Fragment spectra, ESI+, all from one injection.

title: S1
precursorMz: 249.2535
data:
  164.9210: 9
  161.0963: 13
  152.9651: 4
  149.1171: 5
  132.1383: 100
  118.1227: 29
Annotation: Fragments with one fitting formula: 132.1383 C7H18NO+, 118.1227 C6H16NO+. It comes off at 39.2 min.

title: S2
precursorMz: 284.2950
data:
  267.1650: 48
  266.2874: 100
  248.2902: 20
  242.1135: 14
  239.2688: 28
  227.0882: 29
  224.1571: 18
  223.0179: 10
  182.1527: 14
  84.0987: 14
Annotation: Ion formula probably C18H38NO+. It comes off at 39.3 min.

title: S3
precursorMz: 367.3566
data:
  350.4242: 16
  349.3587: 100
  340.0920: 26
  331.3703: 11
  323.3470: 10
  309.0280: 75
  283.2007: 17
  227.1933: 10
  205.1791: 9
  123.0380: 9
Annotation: Ion formula C24H47O2+; adduct and structure open. This scan alone may not settle the call. Much of the strong signal is not assigned to this ion. It comes off at 39.4 min.

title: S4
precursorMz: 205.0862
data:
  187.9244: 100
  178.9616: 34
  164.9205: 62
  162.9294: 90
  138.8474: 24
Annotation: Likely inorganic or metal-containing ion. Estimated probability 0.80. It comes off at 39.4 min.

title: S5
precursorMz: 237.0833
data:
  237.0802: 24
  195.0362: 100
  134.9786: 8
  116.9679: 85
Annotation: Reads as calcium adduct ion (CaC8H21O3S+). Estimated probability 0.93. It comes off at 39.9 min.

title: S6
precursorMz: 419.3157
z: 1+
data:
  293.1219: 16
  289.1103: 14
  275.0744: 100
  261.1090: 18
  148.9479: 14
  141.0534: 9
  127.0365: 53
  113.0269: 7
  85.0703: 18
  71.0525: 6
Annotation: Ion formula C26H43O4+; adduct and structure open. This scan alone may not settle the call. Much of the strong signal is not assigned to this ion. It comes off at 40.1 min.

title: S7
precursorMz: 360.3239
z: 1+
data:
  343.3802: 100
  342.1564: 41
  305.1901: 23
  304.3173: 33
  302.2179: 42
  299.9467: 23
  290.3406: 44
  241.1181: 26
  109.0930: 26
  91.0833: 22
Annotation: Ion formula C22H43NNaO+; adduct and structure open. Another ion of the same compound would help confirm this. It comes off at 40.1 min.

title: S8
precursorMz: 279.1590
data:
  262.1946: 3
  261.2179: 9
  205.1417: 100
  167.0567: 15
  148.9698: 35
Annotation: Ion formula C16H23O4+; adduct and structure open. This scan alone may not settle the call. It comes off at 40.3 min.

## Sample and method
Sample origin: Homo sapiens
MS platform: LTQ Orbitrap Velos
Run details: time: 12 h; treatment: icMERS-CoV infection; material: primary lung fibroblasts; method: lipidomics LC-MS/MS, positive mode, HSS T3, LTQ Orbitrap Velos
Dataset: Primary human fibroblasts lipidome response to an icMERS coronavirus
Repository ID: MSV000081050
